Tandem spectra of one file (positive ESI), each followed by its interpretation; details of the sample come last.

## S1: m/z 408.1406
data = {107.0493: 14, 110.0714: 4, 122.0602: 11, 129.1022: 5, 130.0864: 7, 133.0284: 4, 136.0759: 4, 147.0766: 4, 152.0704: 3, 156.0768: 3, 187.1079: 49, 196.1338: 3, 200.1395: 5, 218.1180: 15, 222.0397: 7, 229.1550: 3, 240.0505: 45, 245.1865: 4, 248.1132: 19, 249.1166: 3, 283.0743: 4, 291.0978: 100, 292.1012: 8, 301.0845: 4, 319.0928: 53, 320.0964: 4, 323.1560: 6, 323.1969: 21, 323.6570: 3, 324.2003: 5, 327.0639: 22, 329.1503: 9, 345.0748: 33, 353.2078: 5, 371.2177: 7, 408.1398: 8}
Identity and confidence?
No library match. No formula scored well. Fragments with one fitting formula: 130.0864 C6H12NO2+, 122.0602 C7H8NO+, 107.0493 C7H7O+. Retention 1.8 min.

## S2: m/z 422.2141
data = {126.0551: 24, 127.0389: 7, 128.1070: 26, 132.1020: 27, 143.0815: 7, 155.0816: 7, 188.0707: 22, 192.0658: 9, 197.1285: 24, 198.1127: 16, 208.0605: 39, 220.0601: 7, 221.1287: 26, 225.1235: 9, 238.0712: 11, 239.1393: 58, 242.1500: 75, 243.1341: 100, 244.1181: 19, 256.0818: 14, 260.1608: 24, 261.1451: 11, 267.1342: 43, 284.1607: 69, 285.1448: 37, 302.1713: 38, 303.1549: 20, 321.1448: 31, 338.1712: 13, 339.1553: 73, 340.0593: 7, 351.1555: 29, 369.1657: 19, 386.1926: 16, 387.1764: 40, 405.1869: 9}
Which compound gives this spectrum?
Ion formula probably C17H32N3O9+. Confidence 0.59. Retention 1.1 min.
Peaks:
m/z 405.1869 C17H29N2O9+
m/z 387.1764 C17H27N2O8+
m/z 386.1926 C17H28N3O7+
m/z 369.1657 C17H25N2O7+
m/z 351.1555 C17H23N2O6+
m/z 339.1553 C16H23N2O6+
m/z 338.1712 C16H24N3O5+
m/z 321.1448 C16H21N2O5+
m/z 303.1549 C13H23N2O6+
m/z 302.1713 C13H24N3O5+
m/z 285.1448 C13H21N2O5+
m/z 284.1607 C13H22N3O4+
m/z 261.1451 C11H21N2O5+
m/z 260.1608 C11H22N3O4+
m/z 244.1181 C11H18NO5+
m/z 243.1341 C11H19N2O4+
m/z 242.1500 C11H20N3O3+
m/z 239.1393 C12H19N2O3+
m/z 225.1235 C11H17N2O3+
m/z 221.1287 C12H17N2O2+
m/z 220.0601 C11H10NO4+
m/z 208.0605 C10H10NO4+
m/z 198.1127 C10H16NO3+
m/z 197.1285 C10H17N2O2+
m/z 192.0658 C10H10NO3+
m/z 188.0707 C11H10NO2+
m/z 155.0816 C7H11N2O2+
m/z 143.0815 C6H11N2O2+
m/z 132.1020 C6H14NO2+
m/z 128.1070 C7H14NO+
m/z 127.0389 C6H7O3+
m/z 126.0551 C6H8NO2+

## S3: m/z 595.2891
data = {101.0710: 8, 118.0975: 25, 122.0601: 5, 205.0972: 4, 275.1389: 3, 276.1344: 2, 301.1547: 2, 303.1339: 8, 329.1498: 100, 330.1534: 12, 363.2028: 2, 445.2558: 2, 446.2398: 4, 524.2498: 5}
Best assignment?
Ion formula probably C30H39N6O7+. Another ion of the same compound would help confirm this. Confidence 0.83. Retention 1.8 min.
Peaks:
m/z 524.2498 C27H34N5O6+
m/z 329.1498 C18H21N2O4+
m/z 303.1339 C16H19N2O4+
m/z 122.0601 C7H8NO+
m/z 118.0975 C4H12N3O+
m/z 101.0710 C4H9N2O+

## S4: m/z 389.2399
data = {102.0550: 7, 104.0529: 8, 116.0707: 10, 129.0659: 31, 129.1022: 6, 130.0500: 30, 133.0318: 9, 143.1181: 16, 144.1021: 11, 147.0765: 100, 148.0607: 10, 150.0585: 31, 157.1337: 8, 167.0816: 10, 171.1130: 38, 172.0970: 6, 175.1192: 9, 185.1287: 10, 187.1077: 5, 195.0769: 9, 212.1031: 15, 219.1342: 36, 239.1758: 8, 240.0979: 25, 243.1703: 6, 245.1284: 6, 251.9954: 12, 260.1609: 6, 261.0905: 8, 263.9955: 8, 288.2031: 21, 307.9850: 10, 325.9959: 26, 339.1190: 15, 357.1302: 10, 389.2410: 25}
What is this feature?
Ion formula probably C17H33N4O6+. Confidence 0.54. Retention 1.2 min.
Peaks:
m/z 389.2410 precursor
m/z 260.1609 C11H22N3O4+
m/z 245.1284 C14H17N2O2+
m/z 243.1703 C12H23N2O3+
m/z 239.1758 C13H23N2O2+
m/z 219.1342 C9H19N2O4+
m/z 212.1031 C9H14N3O3+
m/z 195.0769 C9H11N2O3+
m/z 187.1077 C8H15N2O3+
m/z 185.1287 C9H17N2O2+
m/z 175.1192 C6H15N4O2+
m/z 172.0970 C8H14NO3+
m/z 171.1130 C8H15N2O2+
m/z 167.0816 C8H11N2O2+
m/z 157.1337 C8H17N2O+
m/z 148.0607 C5H10NO4+
m/z 147.0765 C5H11N2O3+
m/z 144.1021 C7H14NO2+
m/z 143.1181 C7H15N2O+
m/z 130.0500 C5H8NO3+
m/z 129.1022 C6H13N2O+
m/z 129.0659 C5H9N2O2+
m/z 116.0707 C5H10NO2+
m/z 102.0550 C4H8NO2+

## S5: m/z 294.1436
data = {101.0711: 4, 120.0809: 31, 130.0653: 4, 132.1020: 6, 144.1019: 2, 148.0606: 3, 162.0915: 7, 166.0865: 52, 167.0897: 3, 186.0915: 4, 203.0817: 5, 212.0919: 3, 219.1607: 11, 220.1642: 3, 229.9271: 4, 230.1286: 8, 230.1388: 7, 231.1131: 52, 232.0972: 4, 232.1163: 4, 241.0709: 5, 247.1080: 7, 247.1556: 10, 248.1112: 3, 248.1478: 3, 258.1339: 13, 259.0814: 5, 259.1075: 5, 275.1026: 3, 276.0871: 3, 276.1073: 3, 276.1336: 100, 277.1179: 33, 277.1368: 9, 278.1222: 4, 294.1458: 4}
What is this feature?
Tentatively Gln-Phe, NC(=O)CCC(N)C(=O)NC(Cc1ccccc1)C(=O)O or a related isomer (C14H19N3O4, [M+H]+). Confidence 0.51. Retention 0.9 min.
Candidates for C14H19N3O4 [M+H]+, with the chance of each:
Gln-Phe, NC(=O)CCC(N)C(=O)NC(Cc1ccccc1)C(=O)O: 36%
something else: 64%
Peaks:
m/z 294.1458 precursor
m/z 277.1179 C14H17N2O4+
m/z 276.1336 C14H18N3O3+
m/z 259.1075 C14H15N2O3+
m/z 247.1080 C13H15N2O3+
m/z 231.1131 C13H15N2O2+
m/z 230.1286 C13H16N3O+
m/z 203.0817 C11H11N2O2+
m/z 166.0865 C9H12NO2+
m/z 162.0915 C10H12NO+
m/z 132.1020 C6H14NO2+
m/z 120.0809 C8H10N+
m/z 101.0711 C4H9N2O+

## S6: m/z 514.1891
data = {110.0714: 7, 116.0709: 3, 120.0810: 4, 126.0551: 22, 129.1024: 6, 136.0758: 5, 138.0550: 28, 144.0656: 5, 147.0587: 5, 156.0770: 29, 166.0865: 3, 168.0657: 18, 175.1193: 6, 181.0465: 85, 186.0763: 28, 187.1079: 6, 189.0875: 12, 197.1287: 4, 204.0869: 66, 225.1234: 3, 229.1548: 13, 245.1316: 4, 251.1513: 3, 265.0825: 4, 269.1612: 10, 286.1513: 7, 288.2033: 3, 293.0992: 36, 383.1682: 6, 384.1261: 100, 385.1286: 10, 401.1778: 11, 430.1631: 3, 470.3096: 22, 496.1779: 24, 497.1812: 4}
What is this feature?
Ion formula probably C22H29N5NaO8+. Another ion of the same compound would help confirm this. Confidence 0.63. Retention 1.8 min.
Peaks:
m/z 384.1261 C13H21N4NaO8+•
m/z 286.1513 C11H20N5O4+
m/z 269.1612 C12H21N4O3+
m/z 265.0825 C12H13N2O5+
m/z 229.1548 C11H21N2O3+
m/z 204.0869 C8H14NO5+
m/z 197.1287 C10H17N2O2+
m/z 189.0875 C7H13N2O4+
m/z 187.1079 C8H15N2O3+
m/z 186.0763 C8H12NO4+
m/z 175.1193 C6H15N4O2+
m/z 168.0657 C8H10NO3+
m/z 156.0770 C6H10N3O2+
m/z 144.0656 C6H10NO3+
m/z 138.0550 C7H8NO2+
m/z 136.0758 C8H10NO+
m/z 129.1024 C6H13N2O+
m/z 126.0551 C6H8NO2+
m/z 120.0810 C8H10N+
m/z 110.0714 C5H8N3+

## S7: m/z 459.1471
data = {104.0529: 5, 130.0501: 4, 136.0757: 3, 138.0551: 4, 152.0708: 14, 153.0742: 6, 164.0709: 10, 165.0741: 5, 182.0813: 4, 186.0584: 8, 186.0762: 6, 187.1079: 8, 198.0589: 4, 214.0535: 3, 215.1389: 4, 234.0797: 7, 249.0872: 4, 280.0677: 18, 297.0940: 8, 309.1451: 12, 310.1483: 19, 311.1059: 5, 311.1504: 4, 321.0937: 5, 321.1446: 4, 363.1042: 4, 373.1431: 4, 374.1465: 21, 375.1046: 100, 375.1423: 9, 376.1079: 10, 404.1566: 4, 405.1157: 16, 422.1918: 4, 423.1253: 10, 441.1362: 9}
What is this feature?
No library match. No formula scored well. Precursor loses 2 H2O to 423.1253, 3 H2O to 405.1157. Fragments with one fitting formula: 152.0708 C8H10NO2+. Retention 0.8 min.

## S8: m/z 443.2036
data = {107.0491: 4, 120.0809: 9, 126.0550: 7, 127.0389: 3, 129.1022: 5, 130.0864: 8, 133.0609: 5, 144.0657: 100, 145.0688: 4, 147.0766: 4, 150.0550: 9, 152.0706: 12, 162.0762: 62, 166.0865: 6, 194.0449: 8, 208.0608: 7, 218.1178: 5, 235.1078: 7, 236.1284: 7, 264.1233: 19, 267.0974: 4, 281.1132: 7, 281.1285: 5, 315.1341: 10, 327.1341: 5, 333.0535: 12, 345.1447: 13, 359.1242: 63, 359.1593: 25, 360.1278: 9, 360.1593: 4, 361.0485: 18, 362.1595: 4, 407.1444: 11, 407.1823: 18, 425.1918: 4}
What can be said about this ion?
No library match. Candidate ion formulas, none certain: C20H31N2O9+ (87% of fragment height). Precursor loses 2 H2O to 407.1823. Fragments with one fitting formula: 162.0762 C6H12NO4+, 152.0706 C8H10NO2+, 144.0657 C6H10NO3+, 130.0864 C6H12NO2+, 126.0550 C6H8NO2+, 120.0809 C8H10N+. Retention 1.5 min.

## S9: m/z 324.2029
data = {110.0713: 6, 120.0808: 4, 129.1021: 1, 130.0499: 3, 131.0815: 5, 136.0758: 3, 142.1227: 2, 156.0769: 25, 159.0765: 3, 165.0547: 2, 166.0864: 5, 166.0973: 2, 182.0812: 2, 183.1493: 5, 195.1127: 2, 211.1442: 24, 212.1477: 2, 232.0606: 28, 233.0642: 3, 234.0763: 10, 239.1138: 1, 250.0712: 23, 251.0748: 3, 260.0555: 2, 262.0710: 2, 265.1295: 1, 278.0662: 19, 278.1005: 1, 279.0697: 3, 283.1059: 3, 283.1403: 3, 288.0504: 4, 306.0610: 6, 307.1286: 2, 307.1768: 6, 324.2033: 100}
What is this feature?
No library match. No formula scored well. Precursor loses NH3 to 307.1768. Fragments with one fitting formula: 166.0973 C8H12N3O+, 159.0765 C6H11N2O3+, 156.0769 C6H10N3O2+, 142.1227 C8H16NO+, 136.0758 C8H10NO+, 131.0815 C5H11N2O2+, 120.0808 C8H10N+, 110.0713 C5H8N3+. Often a marker: 110.0713 (histidine immonium); isomers are possible. Retention 1.4 min.

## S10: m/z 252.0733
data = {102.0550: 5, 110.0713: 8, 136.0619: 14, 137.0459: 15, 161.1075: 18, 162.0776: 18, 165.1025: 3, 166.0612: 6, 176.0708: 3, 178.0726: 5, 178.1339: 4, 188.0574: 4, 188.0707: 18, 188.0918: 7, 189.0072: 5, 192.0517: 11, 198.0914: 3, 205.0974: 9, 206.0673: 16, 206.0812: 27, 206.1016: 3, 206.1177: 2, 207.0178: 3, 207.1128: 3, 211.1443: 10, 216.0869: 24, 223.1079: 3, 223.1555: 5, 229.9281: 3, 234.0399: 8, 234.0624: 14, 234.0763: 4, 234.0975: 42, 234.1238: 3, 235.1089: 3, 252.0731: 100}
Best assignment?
Ion formula probably C9H10N5O4+. Possibly formed in the source. Retention 0.7 min.

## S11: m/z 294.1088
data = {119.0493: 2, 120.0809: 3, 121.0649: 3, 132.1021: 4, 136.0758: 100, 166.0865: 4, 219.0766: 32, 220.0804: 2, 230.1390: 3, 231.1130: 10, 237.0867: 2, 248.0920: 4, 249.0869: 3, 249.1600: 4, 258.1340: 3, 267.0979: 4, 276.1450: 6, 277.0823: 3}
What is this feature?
Ion formula probably C13H16N3O5+. Confidence 0.84. Retention 1.8 min.
Peaks:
m/z 267.0979 C12H15N2O5+
m/z 219.0766 C11H11N2O3+
m/z 136.0758 C8H10NO+

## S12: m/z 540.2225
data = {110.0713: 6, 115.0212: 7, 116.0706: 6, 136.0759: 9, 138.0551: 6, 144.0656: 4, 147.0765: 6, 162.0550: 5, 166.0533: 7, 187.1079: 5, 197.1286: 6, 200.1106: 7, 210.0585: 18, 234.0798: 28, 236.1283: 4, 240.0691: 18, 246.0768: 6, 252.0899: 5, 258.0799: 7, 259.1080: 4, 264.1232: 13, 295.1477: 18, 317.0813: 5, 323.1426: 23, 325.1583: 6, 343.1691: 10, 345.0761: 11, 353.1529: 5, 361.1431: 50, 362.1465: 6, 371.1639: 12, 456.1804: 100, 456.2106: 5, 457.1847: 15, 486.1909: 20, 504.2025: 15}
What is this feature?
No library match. No formula scored well. Precursor loses 2 H2O to 504.2025, 3 H2O to 486.1909. Fragments with one fitting formula: 147.0765 C5H11N2O3+, 138.0551 C7H8NO2+, 136.0759 C8H10NO+, 116.0706 C5H10NO2+, 110.0713 C5H8N3+. Retention 1.6 min.

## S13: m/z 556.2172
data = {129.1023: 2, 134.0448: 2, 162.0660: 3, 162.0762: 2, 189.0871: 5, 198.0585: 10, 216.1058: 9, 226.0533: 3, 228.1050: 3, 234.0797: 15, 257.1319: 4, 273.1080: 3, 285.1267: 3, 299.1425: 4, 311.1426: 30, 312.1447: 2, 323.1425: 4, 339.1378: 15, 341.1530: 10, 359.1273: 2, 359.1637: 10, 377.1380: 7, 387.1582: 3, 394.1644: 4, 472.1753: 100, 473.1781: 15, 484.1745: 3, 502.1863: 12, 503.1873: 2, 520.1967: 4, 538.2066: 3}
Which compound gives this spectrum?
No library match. No formula scored well. Precursor loses 3 H2O to 502.1863. Retention 1.5 min.

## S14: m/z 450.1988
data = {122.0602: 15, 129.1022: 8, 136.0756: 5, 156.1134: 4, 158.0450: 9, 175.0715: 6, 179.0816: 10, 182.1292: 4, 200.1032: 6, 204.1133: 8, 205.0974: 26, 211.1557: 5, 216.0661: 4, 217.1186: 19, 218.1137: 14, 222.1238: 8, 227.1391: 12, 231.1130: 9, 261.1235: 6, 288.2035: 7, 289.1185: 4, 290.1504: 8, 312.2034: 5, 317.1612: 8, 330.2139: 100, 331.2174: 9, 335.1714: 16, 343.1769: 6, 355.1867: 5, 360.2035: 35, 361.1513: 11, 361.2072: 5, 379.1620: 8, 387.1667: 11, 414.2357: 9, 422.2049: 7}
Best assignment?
Ion formula probably C20H28N5O7+. Confidence 0.82. Retention 0.8 min.
Peaks:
m/z 422.2049 C19H28N5O6+
m/z 387.1667 C19H23N4O5+
m/z 379.1620 C17H23N4O6+
m/z 361.1513 C17H21N4O5+
m/z 360.2035 C18H26N5O3+
m/z 355.1867 C17H27N2O6+
m/z 343.1769 C18H23N4O3+
m/z 335.1714 C16H23N4O4+
m/z 317.1612 C16H21N4O3+
m/z 290.1504 C15H20N3O3+
m/z 289.1185 C15H17N2O4+
m/z 261.1235 C14H17N2O3+
m/z 231.1130 C13H15N2O2+
m/z 227.1391 C11H19N2O3+
m/z 222.1238 C11H16N3O2+
m/z 218.1137 C8H16N3O4+
m/z 217.1186 C9H17N2O4+
m/z 216.0661 C12H10NO3+
m/z 211.1557 C10H19N4O+
m/z 205.0974 C11H13N2O2+
m/z 204.1133 C11H14N3O+
m/z 200.1032 C8H14N3O3+
m/z 179.0816 C9H11N2O2+
m/z 175.0715 C6H11N2O4+
m/z 158.0450 C6H8NO4+
m/z 136.0756 C8H10NO+
m/z 129.1022 C6H13N2O+
m/z 122.0602 C7H8NO+

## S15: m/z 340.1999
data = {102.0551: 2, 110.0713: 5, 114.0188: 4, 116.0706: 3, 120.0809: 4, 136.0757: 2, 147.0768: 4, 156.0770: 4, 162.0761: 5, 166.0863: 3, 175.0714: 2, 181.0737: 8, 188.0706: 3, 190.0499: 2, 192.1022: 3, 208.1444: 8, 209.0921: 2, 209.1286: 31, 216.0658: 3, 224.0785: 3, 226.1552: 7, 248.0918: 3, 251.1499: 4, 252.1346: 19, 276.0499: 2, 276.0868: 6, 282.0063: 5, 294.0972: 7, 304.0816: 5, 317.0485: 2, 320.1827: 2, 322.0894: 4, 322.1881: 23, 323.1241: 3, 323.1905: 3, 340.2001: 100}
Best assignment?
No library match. No formula scored well. Fragments with one fitting formula: 156.0770 C6H10N3O2+, 147.0768 C5H11N2O3+, 136.0757 C8H10NO+, 120.0809 C8H10N+, 116.0706 C5H10NO2+, 114.0188 C4H4NO3+, 110.0713 C5H8N3+, 102.0551 C4H8NO2+. Retention 1.0 min.

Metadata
Source: Tumebacillus sp. BK434
MS platform: Q Exactive
Material: culture supernatant
Strain: Tumebacillus sp. BK434
Medium: R2A
Extract: methanol-water (1:1)
Method: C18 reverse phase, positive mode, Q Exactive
Dataset: Populus trees 153 microbial isolates
